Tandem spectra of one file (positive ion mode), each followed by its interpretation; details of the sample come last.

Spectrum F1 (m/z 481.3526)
strong (>30%): 125.0959 [C8H13O+] 481.3515 [precursor]
medium (5-30%): 69.0696 [C5H9+] 71.0852 [C5H11+] 79.0539 [C6H7+] 81.0696 [C6H9+] 83.0852 [C6H11+] 93.0698 [C7H9+] 95.0853 [C7H11+] 97.1009 [C7H13+] 99.0802 [C6H11O+] 107.0852 [C8H11+] 109.1010 [C8H13+] 119.0854 [C9H11+] 121.1010 [C9H13+] 135.1166 [C10H15+] 147.1167 [C11H15+] 189.1119 [C9H17O4+] 227.1278 [C12H19O4+] 284.1335 447.2528
weak (<5%): 123.0801 [C8H11O+]
-> Ion formula probably C28H49O6+. Confidence 0.81. Retention time: 11.2 min.

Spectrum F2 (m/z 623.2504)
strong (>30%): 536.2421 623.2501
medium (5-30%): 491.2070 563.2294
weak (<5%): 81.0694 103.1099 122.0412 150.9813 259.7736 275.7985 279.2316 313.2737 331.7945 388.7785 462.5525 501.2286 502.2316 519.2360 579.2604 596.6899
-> Precursor loses CO2 to 579.2604, C5H8O4 to 491.2070. Low-mass fragments fit 81.0694 C6H9+. Formula: undetermined. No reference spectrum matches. Retention time: 11.2 min.

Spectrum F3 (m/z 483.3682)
strong (>30%): 483.3673 [precursor]
medium (5-30%): 71.0851 [C5H11+] 81.0695 [C6H9+] 83.0851 [C6H11+] 85.1008 [C6H13+] 95.0852 [C7H11+] 111.0801 [C7H11O+] 139.0749 [C8H11O2+] 157.0855 [C8H13O3+] 189.1116 [C9H17O4+]
weak (<5%): 69.0696 [C5H9+] 72.0585 97.1008 [C7H13+] 99.0801 [C6H11O+] 107.0850 [C8H11+] 109.1008 [C8H13+] 125.0959 [C8H13O+] 143.1061 [C8H15O2+] 171.1011 [C9H15O3+] 239.2363 [C16H31O+] 333.1522 427.2239
-> Ion formula probably C28H51O6+. Retention time: 11.3 min.

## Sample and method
Acquired on: Orbitrap Fusion Lumos
Preparation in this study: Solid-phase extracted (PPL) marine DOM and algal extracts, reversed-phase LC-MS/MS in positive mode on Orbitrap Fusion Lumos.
This injection: material: algal extract; method: positive mode, MS2, Orbitrap Fusion Lumos
Dataset: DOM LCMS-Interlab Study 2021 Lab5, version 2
